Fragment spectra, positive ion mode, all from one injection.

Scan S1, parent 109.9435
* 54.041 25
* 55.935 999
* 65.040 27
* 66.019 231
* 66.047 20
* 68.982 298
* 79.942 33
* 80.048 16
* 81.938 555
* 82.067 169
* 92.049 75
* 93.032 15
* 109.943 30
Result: Reads as inorganic or metal-containing ion. Confidence 0.80.

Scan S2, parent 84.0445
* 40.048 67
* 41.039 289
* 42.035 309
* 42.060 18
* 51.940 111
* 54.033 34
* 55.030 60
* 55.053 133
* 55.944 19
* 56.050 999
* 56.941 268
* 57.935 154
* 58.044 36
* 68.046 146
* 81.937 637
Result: Tentative composition C4H6NO+. This spectrum alone may not be enough to confirm it. Much of the strong signal is not assigned to this ion.

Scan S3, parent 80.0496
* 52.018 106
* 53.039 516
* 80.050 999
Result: Tentatively Pyridine, c1ccncc1 (C5H5N, [M+H]+). Confidence 0.59.
Ranked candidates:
Pyridine, c1ccncc1 as [M+H]+ 0.59
1H-pyrrol-2-ylmethanol, OCc1ccc[nH]1 as [M+H-H2O]+ 0.04
3,4-dihydropyridin-4-ol, OC1C=CN=CC1 as [M+H-H2O]+ 0.04
none of these 0.33
Annotated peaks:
52.018 = C3H2N+
53.039 = C4H5+
80.050 = C5H6N+ precursor

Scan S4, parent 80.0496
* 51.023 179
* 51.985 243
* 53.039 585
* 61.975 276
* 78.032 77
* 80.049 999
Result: Losses from the precursor: HCN to 53.039. By mass alone: 51.023 C4H3+. No formula scored well. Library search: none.

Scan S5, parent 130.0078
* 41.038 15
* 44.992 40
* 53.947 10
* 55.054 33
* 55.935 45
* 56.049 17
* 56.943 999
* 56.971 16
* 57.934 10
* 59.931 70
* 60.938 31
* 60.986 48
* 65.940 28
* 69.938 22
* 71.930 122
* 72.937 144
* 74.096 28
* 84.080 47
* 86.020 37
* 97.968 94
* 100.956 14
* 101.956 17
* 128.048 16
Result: Reads as inorganic or metal-containing ion. Confidence 0.80.

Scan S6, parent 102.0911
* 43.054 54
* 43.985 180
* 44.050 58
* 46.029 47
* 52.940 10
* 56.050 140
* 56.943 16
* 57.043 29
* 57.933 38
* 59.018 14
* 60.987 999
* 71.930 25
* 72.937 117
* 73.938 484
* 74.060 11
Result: Losses from the precursor: C2H6O to 56.050. By mass alone: 56.050 C3H6N+, 44.050 C2H6N+, 43.054 C3H7+. No formula scored well. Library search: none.

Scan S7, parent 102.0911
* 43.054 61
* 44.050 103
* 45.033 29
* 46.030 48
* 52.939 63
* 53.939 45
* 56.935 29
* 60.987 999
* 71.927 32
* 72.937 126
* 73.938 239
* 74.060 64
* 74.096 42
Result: By mass alone: 74.060 C3H8NO+, 43.054 C3H7+. No formula scored well. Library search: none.

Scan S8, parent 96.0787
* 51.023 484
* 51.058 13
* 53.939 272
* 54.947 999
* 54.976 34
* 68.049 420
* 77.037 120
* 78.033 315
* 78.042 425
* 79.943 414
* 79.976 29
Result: By mass alone: 68.049 C4H6N+, 51.023 C4H3+. No formula scored well. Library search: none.

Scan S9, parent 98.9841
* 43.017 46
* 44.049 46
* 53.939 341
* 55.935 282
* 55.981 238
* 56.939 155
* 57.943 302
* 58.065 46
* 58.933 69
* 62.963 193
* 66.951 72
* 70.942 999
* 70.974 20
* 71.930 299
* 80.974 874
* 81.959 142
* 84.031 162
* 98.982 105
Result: Reads as inorganic or metal-containing ion. Confidence 0.80.

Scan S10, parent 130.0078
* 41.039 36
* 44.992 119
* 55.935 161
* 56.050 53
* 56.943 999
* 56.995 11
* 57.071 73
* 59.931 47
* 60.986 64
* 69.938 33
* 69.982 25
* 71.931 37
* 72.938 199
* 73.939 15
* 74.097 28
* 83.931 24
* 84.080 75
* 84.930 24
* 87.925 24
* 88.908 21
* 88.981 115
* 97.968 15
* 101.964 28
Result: Reads as inorganic or metal-containing ion. Confidence 0.80.

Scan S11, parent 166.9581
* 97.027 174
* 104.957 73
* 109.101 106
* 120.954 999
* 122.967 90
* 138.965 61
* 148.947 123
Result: Reads as inorganic or metal-containing ion. Confidence 0.80.

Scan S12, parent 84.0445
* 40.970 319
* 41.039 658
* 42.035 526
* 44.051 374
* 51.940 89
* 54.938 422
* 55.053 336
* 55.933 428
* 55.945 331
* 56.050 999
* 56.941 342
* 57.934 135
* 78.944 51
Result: Tentative composition C4H6NO+. This spectrum alone may not be enough to confirm it. Much of the strong signal is not assigned to this ion.

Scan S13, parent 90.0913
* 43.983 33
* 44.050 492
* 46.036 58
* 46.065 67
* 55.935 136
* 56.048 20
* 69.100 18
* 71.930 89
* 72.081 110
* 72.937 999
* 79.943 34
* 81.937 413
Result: Ion formula C4H12NO+; adduct and structure open. Much of the strong signal is not assigned to this ion.

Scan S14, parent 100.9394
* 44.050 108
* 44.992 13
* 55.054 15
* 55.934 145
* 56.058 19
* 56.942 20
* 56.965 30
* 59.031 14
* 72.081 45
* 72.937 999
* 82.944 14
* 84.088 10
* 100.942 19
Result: Reads as inorganic or metal-containing ion. Confidence 0.80.

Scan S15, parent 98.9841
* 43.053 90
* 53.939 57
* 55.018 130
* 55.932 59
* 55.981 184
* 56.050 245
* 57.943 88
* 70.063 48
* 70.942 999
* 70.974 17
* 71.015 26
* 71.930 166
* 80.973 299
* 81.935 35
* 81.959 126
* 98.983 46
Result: Reads as inorganic or metal-containing ion. Confidence 0.80.

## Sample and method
Sample origin: Homo sapiens
Acquired on: 6545 Q-TOF LC/MS
Study: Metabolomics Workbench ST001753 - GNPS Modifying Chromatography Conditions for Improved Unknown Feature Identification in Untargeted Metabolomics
Keywords: GNPS
